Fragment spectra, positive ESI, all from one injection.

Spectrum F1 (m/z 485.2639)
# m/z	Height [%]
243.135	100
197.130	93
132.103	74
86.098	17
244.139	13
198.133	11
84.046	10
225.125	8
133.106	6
Fragment formulas: 243.135 C11H19N2O4+, 197.130 C10H17N2O2+, 132.103 C6H14NO2+. Best ion formula, uncertain: C22H37N4O8+. Confidence 0.90. tR 155 s.

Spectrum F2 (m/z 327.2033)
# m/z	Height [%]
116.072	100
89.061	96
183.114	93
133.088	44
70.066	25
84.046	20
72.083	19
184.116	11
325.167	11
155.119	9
Fragments with one fitting formula: 116.072 C5H10NO2+, 89.061 C4H9O2+, 84.046 C4H6NO+, 70.066 C4H8N+. Often a marker: 89.061 (polyethylene glycol unit), 84.046 (glutamate or glutamine fragment), 70.066 (proline immonium); isomers are possible. Candidate ion formulas, none certain: C15H27N4O4+ (69% of fragment height). tR 158 s.

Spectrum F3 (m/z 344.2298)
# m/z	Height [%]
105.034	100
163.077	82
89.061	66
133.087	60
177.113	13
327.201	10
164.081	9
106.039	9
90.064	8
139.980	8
Assigned ions: 163.077 C10H11O2+, 105.034 C7H5O+, 89.061 C4H9O2+. [M+NH4]+ of C14H30O8, probably heptaethylene glycol, OCCOCCOCCOCCOCCOCCOCCO. Likely class: Organooxygen compounds. Confidence 0.87. tR 158 s.
Chance of each structure for C14H30O8 [M+NH4]+: heptaethylene glycol, OCCOCCOCCOCCOCCOCCOCCO, p=0.87; none of these, p=0.13

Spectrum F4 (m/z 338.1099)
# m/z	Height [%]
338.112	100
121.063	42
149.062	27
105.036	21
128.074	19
[M+Na]+ of C18H18O5, probably Diethylene glycol dibenzoate, O=C(OCCOCCOC(=O)c1ccccc1)c1ccccc1. What was isolated is the M+1 isotope of that ion. Confidence 0.71. tR 162 s.

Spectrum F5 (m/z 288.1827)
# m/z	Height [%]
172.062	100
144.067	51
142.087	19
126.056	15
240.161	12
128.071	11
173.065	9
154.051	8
Peaks explained: 172.062 C7H10NO4+, 144.067 C6H10NO3+, 142.087 C7H12NO2+, 126.056 C6H8NO2+. C14H26NO5+; most likely C14H25NO5 as [M+H]+. No structure assigned. Likely class: Carboxylic acids and derivatives. Confidence 0.84. tR 164 s.

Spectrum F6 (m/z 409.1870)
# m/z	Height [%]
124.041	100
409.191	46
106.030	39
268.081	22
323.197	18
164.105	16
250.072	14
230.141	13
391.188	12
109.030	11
Best ion formula, uncertain: C19H30NaO8+. This scan alone may not settle the call. Some main peaks are unassigned, so the spectrum may be mixed. tR 166 s.

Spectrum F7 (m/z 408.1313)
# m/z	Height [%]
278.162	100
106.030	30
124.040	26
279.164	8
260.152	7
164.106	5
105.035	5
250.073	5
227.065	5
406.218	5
Composition C19H22NO9+; not identified further. This scan alone may not settle the call. tR 169 s.

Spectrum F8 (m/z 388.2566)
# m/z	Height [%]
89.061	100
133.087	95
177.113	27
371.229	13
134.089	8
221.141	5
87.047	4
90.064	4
Mass differences fit NH3 to 371.229. Peaks explained: 371.229 C16H35O9+, 177.113 C8H17O4+, 133.087 C6H13O3+, 89.061 C4H9O2+. [M+NH4]+ of C16H34O9, probably Octaethylene glycol, OCCOCCOCCOCCOCCOCCOCCOCCO. Confidence 0.89. tR 170 s.
Chance of each structure for C16H34O9 [M+NH4]+: Octaethylene glycol, OCCOCCOCCOCCOCCOCCOCCOCCO, p=0.89; none of these, p=0.11

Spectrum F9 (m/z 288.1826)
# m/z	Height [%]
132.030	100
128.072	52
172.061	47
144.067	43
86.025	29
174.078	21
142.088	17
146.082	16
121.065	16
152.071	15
Peaks explained: 132.030 C4H6NO4+, 128.072 C6H10NO2+. C14H26NO5+; most likely C14H25NO5 as [M+H]+. No structure assigned. Confidence 0.81. tR 172 s.
Chance of each structure for C14H25NO5 [M+H]+: CC(C)OC1(C(=O)O)CCN(C(=O)OC(C)(C)C)CC1, p=0.04; CC(C)COCC(CC(C)C)NC(=O)C1OC1C(=O)O, p=0.04; CCCOC1(C(=O)O)CCN(C(=O)OC(C)(C)C)CC1, p=0.03; none of these, p=0.89

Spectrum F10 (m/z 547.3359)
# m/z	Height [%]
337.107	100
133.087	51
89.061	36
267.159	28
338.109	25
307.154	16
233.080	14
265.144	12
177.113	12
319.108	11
Composition C24H51O13+; not identified further. This scan alone may not settle the call. Confidence 0.92. tR 200 s.

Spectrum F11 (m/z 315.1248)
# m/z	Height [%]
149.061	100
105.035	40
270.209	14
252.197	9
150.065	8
Peaks explained: 149.061 C9H9O2+, 105.035 C7H5O+. Tentatively Diethylene glycol dibenzoate, O=C(OCCOCCOC(=O)c1ccccc1)c1ccccc1 (C18H18O5, [M+H]+). Confidence 0.55. tR 200 s.
Chance of each structure for C18H18O5 [M+H]+: Diethylene glycol dibenzoate, O=C(OCCOCCOC(=O)c1ccccc1)c1ccccc1, p=0.55; none of these, p=0.45

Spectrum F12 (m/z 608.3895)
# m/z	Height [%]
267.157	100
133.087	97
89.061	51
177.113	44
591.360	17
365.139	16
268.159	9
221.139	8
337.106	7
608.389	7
Mass differences fit NH3 to 591.360. Composition C26H58NO14+; not identified further. Likely class: Organooxygen compounds. Confidence 1.00. tR 204 s.

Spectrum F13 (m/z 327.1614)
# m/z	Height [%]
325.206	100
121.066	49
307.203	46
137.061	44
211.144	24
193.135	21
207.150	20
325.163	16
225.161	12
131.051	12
Fragment formulas: 137.061 C8H9O2+, 131.051 C9H7O+, 121.066 C8H9O+. Best ion formula, uncertain: C20H23O4+. Some main peaks are unassigned, so the spectrum may be mixed. tR 206 s.

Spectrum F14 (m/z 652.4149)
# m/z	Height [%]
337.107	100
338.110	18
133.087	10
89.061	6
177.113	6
Main product ions: 177.113 C8H17O4+, 133.087 C6H13O3+, 89.061 C4H9O2+. Best ion formula, uncertain: C28H62NO15+. tR 209 s.

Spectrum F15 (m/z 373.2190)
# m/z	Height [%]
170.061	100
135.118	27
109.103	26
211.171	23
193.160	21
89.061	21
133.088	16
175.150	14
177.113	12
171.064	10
Fragments with one fitting formula: 135.118 C10H15+, 109.103 C8H13+, 89.061 C4H9O2+. Often a marker: 89.061 (polyethylene glycol unit); isomers are possible. tR 216 s.

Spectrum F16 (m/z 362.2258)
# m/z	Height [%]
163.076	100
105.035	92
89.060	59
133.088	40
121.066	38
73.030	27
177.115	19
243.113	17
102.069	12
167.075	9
Fragments with one fitting formula: 121.066 C8H9O+, 89.060 C4H9O2+, 73.030 C3H5O2+. Often a marker: 89.060 (polyethylene glycol unit); isomers are possible. tR 216 s.

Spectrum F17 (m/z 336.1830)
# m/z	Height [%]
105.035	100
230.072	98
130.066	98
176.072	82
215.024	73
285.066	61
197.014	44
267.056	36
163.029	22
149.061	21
Best ion formula, uncertain: C18H26NO5+. This scan alone may not settle the call. Some main peaks are unassigned, so the spectrum may be mixed. tR 224 s.

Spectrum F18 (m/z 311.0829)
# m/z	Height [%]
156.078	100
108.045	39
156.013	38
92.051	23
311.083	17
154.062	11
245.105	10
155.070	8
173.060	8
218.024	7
Peaks explained: 156.078 C6H10N3O2+, 156.013 C6H6NO2S+, 108.045 C6H6NO+. [M+H]+ of C12H14N4O4S, probably Sulfadimethoxine, COc1cc(NS(=O)(=O)c2ccc(N)cc2)nc(OC)n1. Confidence 0.79. tR 233 s.
Chance of each structure for C12H14N4O4S [M+H]+: Sulfadimethoxine, COc1cc(NS(=O)(=O)c2ccc(N)cc2)nc(OC)n1, p=0.79; sulphamoprine, COc1cc(OC)nc(NS(=O)(=O)c2ccc(N)cc2)n1, p=0.09; Sulfadoxine, COc1ncnc(NS(=O)(=O)c2ccc(N)cc2)c1OC, p=0.05; none of these, p=0.07

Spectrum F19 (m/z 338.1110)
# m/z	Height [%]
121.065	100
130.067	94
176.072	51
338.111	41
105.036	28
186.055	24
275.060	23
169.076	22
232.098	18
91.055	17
Fragments with one fitting formula: 91.055 C7H7+. Often a marker: 91.055 (benzyl or tropylium); isomers are possible. tR 238 s.

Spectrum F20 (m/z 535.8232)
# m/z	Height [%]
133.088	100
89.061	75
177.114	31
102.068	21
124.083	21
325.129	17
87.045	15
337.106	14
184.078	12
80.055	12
Fragments with one fitting formula: 89.061 C4H9O2+, 87.045 C4H7O2+. Often a marker: 89.061 (polyethylene glycol unit); isomers are possible. tR 239 s.

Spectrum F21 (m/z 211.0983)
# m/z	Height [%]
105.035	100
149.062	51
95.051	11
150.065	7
Peaks explained: 149.062 C9H9O2+, 105.035 C7H5O+, 95.051 C6H7O+. [M+H]+ of C11H14O4, probably 2-(2-Hydroxyethoxy)ethyl benzoate, O=C(OCCOCCO)c1ccccc1. Confidence 0.74. tR 249 s.
Chance of each structure for C11H14O4 [M+H]+: 2-(2-Hydroxyethoxy)ethyl benzoate, O=C(OCCOCCO)c1ccccc1, p=0.74; none of these, p=0.26

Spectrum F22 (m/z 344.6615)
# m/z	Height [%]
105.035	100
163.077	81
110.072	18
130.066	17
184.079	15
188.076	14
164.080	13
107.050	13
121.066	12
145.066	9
Fragments with one fitting formula: 130.066 C9H8N+, 121.066 C8H9O+. Often a marker: 130.066 (indole methylene); isomers are possible. tR 254 s.

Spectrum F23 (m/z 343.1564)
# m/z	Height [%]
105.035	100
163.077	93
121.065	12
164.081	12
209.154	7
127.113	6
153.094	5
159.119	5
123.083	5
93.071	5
Fragment formulas: 163.077 C10H11O2+, 121.065 C8H9O+, 105.035 C7H5O+. Tentatively Di(propylene glycol) dibenzoate, CC(COCC(C)OC(=O)c1ccccc1)OC(=O)c1ccccc1 (C20H22O5, [M+H]+). Confidence 0.50. tR 257 s.
Chance of each structure for C20H22O5 [M+H]+: Di(propylene glycol) dibenzoate, CC(COCC(C)OC(=O)c1ccccc1)OC(=O)c1ccccc1, p=0.50; 3-(3-benzoyloxypropoxy)propyl benzoate, O=C(OCCCOCCCOC(=O)c1ccccc1)c1ccccc1, p=0.16; 2-(2-benzoyloxypropoxy)propyl benzoate, CC(COC(=O)c1ccccc1)OCC(C)OC(=O)c1ccccc1, p=0.14; 2-(1-benzoyloxypropan-2-yloxy)propyl benzoate, CC(COC(=O)c1ccccc1)OC(C)COC(=O)c1ccccc1, p=0.08; none of these, p=0.12

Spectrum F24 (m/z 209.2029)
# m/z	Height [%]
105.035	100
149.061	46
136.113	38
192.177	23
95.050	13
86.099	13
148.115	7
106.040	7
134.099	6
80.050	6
Mass differences fit NH3 to 192.177. Composition C13H25N2+; not identified further. This scan alone may not settle the call. Some main peaks are unassigned, so the spectrum may be mixed. tR 259 s.

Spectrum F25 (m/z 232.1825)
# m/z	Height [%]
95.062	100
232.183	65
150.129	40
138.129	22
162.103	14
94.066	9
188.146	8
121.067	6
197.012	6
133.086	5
C14H22N3+; most likely C14H21N3 as [M+H]+. No structure assigned. Confidence 0.81. tR 261 s.

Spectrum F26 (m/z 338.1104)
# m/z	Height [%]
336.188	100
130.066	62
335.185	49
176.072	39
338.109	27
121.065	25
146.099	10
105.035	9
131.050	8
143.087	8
Fragments with one fitting formula: 143.087 C11H11+, 130.066 C9H8N+. Often a marker: 130.066 (indole methylene); isomers are possible. tR 261 s.

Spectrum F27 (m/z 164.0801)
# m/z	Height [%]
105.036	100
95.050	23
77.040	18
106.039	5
Best ion formula, uncertain: C10H11O2+. What was isolated is the M+1 isotope of that ion. tR 267 s.

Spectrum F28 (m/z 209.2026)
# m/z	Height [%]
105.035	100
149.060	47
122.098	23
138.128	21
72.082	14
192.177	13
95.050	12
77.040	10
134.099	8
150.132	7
Mass differences fit NH3 to 192.177. Composition C13H25N2+; not identified further. This scan alone may not settle the call. Some main peaks are unassigned, so the spectrum may be mixed. tR 267 s.

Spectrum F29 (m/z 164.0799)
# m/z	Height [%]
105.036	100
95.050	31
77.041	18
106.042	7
Composition C10H11O2+; not identified further. What was isolated is the M+1 isotope of that ion. tR 267 s.

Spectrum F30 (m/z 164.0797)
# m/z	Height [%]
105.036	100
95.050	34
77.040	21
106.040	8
Composition C10H11O2+; not identified further. What was isolated is the M+1 isotope of that ion. tR 274 s.

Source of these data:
Organism: Homo sapiens
Mass spectrometer: maXis
Preparation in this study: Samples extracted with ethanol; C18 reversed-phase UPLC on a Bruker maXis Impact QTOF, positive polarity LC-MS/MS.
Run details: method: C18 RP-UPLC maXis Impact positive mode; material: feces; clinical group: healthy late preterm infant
